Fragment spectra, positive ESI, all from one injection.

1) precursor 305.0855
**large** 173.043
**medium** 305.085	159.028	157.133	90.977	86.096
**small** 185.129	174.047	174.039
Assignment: Likely formula C11H14N4O5 ([M+Na]+, ion C11H14N4NaO5+). Eluted at 0.5 min.
Chance of each structure for C11H14N4O5 [M+Na]+: 0.07 1-Methylinosine, Cn1cnc2c(ncn2C2OC(CO)C(O)C2O)c1=O; 0.03 6-O-methylinosine, COc1ncnc2c1ncn2C1OC(CO)C(O)C1O; 0.90 other
Assigned peaks: 86.096 C5H12N+; 159.028 C5H4N4NaO+; 173.043 C6H6N4NaO+; 174.039 C6H8NO5+; 305.085 C11H14N4NaO5+ precursor

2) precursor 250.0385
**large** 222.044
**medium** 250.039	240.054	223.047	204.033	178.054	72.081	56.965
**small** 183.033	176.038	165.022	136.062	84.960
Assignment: Likely calcium adduct ion: CaC10H12NO4+. Eluted at 0.5 min.

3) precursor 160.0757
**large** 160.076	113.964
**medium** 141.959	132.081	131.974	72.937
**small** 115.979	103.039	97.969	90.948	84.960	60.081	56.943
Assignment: Ion formula C10H10NO+; adduct and structure open. This scan alone may not settle the call. Some main peaks are unassigned, so the spectrum may be mixed. Eluted at 0.5 min.

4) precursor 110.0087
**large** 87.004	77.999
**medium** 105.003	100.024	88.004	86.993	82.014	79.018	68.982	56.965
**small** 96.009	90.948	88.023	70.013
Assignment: Likely magnesium adduct ion: MgC3H4NO2+. Eluted at 0.4 min.

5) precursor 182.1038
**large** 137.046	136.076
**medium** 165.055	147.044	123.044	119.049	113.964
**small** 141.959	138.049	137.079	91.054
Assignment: Mass differences fit C2H7N to 137.046. Fragments with one fitting formula: 137.046 C5H5N4O+, 136.076 C8H10NO+, 123.044 C7H7O2+. Eluted at 0.3 min.

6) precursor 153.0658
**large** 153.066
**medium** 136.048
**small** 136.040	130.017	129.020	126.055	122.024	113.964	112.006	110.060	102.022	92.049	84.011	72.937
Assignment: Ion formula C7H9N2O2+; adduct and structure open. Eluted at 0.4 min.

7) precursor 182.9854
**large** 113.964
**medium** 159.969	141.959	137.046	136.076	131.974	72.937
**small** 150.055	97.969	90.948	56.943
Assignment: Reads as inorganic or metal-containing ion. Eluted at 0.4 min.

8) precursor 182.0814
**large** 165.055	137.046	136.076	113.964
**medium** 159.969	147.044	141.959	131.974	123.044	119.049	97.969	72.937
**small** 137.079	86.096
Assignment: Ion formula C9H12NO3+; adduct and structure open. Eluted at 0.3 min.

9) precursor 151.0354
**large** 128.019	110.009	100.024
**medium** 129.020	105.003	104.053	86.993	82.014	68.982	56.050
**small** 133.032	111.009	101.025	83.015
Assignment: Likely magnesium adduct ion: MgC5H7N2O2+. This scan alone may not settle the call. Eluted at 0.5 min.

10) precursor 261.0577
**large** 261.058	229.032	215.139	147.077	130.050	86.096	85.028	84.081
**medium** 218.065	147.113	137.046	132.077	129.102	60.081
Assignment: Mass differences fit CH4O to 229.032. Fragments with one fitting formula: 137.046 C5H5N4O+, 130.050 C5H8NO3+, 85.028 C4H5O2+, 60.081 C3H10N+. Eluted at 0.3 min.

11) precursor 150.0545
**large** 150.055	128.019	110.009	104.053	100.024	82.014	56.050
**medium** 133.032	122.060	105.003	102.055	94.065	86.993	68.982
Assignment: Mass differences fit CO to 122.060. Fragments with one fitting formula: 122.060 C7H8NO+, 102.055 C4H8NO2+, 94.065 C6H8N+, 56.050 C3H6N+. Eluted at 0.4 min.

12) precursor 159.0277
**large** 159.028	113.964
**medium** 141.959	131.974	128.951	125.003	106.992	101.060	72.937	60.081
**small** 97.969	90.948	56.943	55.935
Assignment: Reads as inorganic or metal-containing ion. Eluted at 0.3 min.

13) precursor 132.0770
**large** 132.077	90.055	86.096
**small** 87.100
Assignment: Ion formula C4H10N3O2+; adduct and structure open. Some main peaks are unassigned, so the spectrum may be mixed. Eluted at 0.5 min.

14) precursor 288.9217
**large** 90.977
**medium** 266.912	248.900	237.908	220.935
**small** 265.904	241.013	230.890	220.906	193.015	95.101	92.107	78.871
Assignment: Reads as inorganic or metal-containing ion. Eluted at 0.1 min.

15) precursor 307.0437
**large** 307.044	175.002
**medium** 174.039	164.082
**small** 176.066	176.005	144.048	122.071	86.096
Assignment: [M+K]+ of C10H12N4O5; best candidate, uncertain: Inosine, O=c1nc[nH]c2c1ncn2C1OC(CO)C(O)C1O. This ion alone may not settle the call. Eluted at 0.4 min.
Assigned peaks: 122.071 C6H8N3+; 164.082 C8H10N3O+; 174.039 C4H6N4O4+•; 175.002 C5H4KN4O+; 176.066 C5H10N3O4+; 307.044 C10H12KN4O5+ precursor

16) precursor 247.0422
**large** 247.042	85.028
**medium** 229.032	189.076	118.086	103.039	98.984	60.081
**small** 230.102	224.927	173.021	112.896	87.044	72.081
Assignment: Ion formula probably C7H12NaO8+. This spectrum alone may not be enough to confirm it. Eluted at 0.3 min.
Chance of each structure for C7H12O8 [M+Na]+: 0.05 2,3-dihydroxy-3-(3,4,5-trihydroxyoxolan-2-yl)propanoic acid, O=C(O)C(O)C(O)C1OC(O)C(O)C1O; 0.03 O=C(O)C1OC(O)(CO)C(O)C(O)C1O; 0.03 3,4,5,6,7-pentahydroxy-2-oxoheptanoic acid, O=C(O)C(=O)C(O)C(O)C(O)C(O)CO; 0.89 other
Assigned peaks: 85.028 C4H5O2+; 87.044 C4H7O2+; 103.039 C4H7O3+; 229.032 C7H10NaO7+; 247.042 C7H12NaO8+ precursor

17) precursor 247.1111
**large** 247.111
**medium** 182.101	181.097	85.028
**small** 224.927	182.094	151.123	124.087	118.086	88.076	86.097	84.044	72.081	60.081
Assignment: Ion formula probably C10H19N2O3S+. Eluted at 0.5 min.
Assigned peaks: 60.081 C3H10N+; 72.081 C4H10N+; 84.044 C4H6NO+; 85.028 C4H5O2+; 86.097 C5H12N+; 88.076 C4H10NO+; 118.086 C5H12NO2+; 151.123 C9H15N2+; 181.097 C9H13N2O2+; 182.094 C10H14O3+•; 247.111 C10H19N2O3S+ precursor

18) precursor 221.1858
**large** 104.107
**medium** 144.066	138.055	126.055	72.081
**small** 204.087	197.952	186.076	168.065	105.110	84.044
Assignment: Ranked ion formulas (unconfirmed): C10H25N2O3+ 0.09. Fragments with one fitting formula: 104.107 C5H14NO+, 72.081 C4H10N+. Eluted at 0.3 min.

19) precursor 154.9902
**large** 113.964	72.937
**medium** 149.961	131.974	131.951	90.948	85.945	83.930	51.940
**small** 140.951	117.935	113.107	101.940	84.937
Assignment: Reads as inorganic or metal-containing ion. Eluted at 0.2 min.

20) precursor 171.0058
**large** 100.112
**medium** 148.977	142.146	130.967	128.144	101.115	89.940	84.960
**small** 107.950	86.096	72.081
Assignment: Reads as inorganic or metal-containing ion. Eluted at 0.1 min.

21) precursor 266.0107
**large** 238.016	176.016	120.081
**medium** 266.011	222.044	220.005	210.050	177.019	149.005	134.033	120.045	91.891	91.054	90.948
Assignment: Likely iron adduct ion: FeC10H12NO4+. This scan alone may not settle the call. Eluted at 0.5 min.

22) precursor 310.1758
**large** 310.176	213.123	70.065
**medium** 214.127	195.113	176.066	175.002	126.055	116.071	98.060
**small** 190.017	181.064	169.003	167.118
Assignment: [M+H]+ of C15H23N3O4; probably Pro-Pro-Pro, O=C(O)C1CCCN1C(=O)C1CCCN1C(=O)C1CCCN1 or a near isomer. Likely class: Polypeptides. Eluted at 0.4 min.
Chance of each structure for C15H23N3O4 [M+H]+: 0.77 Pro-Pro-Pro, O=C(O)C1CCCN1C(=O)C1CCCN1C(=O)C1CCCN1; 0.23 other
Assigned peaks: 70.065 C4H8N+; 98.060 C5H8NO+; 116.071 C5H10NO2+; 126.055 C6H8NO2+; 167.118 C9H15N2O+; 176.066 C5H10N3O4+; 181.064 C13H9O+; 195.113 C10H15N2O2+; 213.123 C10H17N2O3+; 310.176 C15H24N3O4+ precursor

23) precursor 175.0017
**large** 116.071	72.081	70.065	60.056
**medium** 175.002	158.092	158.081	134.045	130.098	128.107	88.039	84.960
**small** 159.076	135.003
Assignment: Unassigned. Eluted at 0.3 min.

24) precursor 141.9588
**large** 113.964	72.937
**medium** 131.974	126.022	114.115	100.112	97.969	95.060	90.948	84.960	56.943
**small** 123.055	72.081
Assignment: Reads as inorganic or metal-containing ion. Eluted at 0.3 min.

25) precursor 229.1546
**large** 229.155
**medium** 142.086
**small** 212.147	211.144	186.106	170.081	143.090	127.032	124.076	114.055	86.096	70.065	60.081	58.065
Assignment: [M]+ of C11H21N2O3; best candidate, uncertain: Tmap, CC(C(=O)N1CCCC1C(=O)[O-])[N+](C)(C)C. Likely class: Carboxylic acids and derivatives. Eluted at 0.4 min.
Chance of each structure for C11H20N2O3 [M]+: 0.70 Tmap, CC(C(=O)N1CCCC1C(=O)[O-])[N+](C)(C)C; 0.30 other
Assigned peaks: 58.065 C3H8N+; 60.081 C3H10N+; 70.065 C4H8N+; 86.096 C5H12N+; 114.055 C5H8NO2+; 124.076 C7H10NO+; 142.086 C7H12NO2+; 170.081 C8H12NO3+; 211.144 C11H19N2O2+; 229.155 C11H21N2O3+ precursor

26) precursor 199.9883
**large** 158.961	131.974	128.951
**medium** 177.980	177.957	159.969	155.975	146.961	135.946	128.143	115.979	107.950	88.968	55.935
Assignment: Reads as inorganic or metal-containing ion. Eluted at 0.2 min.

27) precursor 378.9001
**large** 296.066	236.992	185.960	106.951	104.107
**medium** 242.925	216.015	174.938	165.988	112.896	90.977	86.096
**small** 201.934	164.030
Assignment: Reads as inorganic or metal-containing ion. Eluted at 0.2 min.

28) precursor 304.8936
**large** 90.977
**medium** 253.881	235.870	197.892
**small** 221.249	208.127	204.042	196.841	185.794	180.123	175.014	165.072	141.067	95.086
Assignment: Reads as inorganic or metal-containing ion. This scan alone may not settle the call. Eluted at 0.1 min.

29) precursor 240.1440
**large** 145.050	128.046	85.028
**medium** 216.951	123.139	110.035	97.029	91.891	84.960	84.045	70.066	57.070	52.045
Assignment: Ion formula probably C9H22NO6+. Eluted at 0.5 min.
Chance of each structure for C9H18O6 [M+NH4]+: 0.32 2-(hydroxymethyl)-6-propan-2-yloxyoxane-3,4,5-triol, CC(C)OC1OC(CO)C(O)C(O)C1O; 0.06 2-(hydroxymethyl)-6-propoxyoxane-3,4,5-triol, CCCOC1OC(CO)C(O)C(O)C1O; 0.03 6-(hydroxymethyl)-4-propan-2-yloxyoxane-2,3,5-triol, CC(C)OC1C(O)C(O)OC(CO)C1O; 0.59 other
Assigned peaks: 57.070 C4H9+; 85.028 C4H5O2+; 97.029 C5H5O2+; 145.050 C6H9O4+

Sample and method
Organism: Mus sp.
Instrument: Q Exactive
Material: small intestine lumen contents
Data set: Mice GI lumen contents
MassIVE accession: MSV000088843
